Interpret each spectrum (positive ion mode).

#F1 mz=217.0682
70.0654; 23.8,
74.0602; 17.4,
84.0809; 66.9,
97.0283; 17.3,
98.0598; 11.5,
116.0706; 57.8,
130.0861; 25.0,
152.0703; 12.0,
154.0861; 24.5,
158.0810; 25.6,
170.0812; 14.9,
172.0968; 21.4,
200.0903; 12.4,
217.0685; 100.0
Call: Fragments with one fitting formula: 152.0703 C8H10NO2+, 98.0598 C5H8NO+, 74.0602 C3H8NO+, 70.0654 C4H8N+. Often a marker: 70.0654 (proline immonium); isomers are possible. Retention time: 18 s.

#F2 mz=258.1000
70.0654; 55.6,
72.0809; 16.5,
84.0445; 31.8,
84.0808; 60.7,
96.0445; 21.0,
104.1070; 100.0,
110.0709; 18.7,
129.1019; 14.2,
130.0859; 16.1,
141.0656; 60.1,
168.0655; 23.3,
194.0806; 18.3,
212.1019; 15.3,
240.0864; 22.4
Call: Fragments with one fitting formula: 141.0656 C6H9N2O2+, 104.1070 C5H14NO+, 84.0808 C5H10N+, 84.0445 C4H6NO+, 70.0654 C4H8N+. Often a marker: 104.1070 (choline), 84.0808 (lysine or pipecolate immonium), 84.0445 (glutamate or glutamine fragment); isomers are possible. Tentative formulas, best first: C11H17ClN3O2+ (score 0.42, explains 73%). Retention time: 19 s.

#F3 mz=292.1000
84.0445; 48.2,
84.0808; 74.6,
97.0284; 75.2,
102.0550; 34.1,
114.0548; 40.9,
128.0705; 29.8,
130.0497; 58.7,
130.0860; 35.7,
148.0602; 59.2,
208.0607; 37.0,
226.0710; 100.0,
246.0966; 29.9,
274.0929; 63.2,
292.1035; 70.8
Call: Ion formula probably C11H18NO8+. Retention time: 19 s.

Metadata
Sample origin: Mus musculus
Acquired on: Q Exactive
Preparation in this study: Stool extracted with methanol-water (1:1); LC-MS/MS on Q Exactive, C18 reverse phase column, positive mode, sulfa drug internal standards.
Sample: sleep: ad libitum; latitude and longitude as deposited: 42.06 N, 87.67 W; treatment: MV; method: C18 reverse phase, positive mode, Q Exactive; strain: C57BL/6N; extract: methanol-water (1:1); time: pre sleep deprivation; material: stool
Dataset: ONR Primary - Stool
Accession: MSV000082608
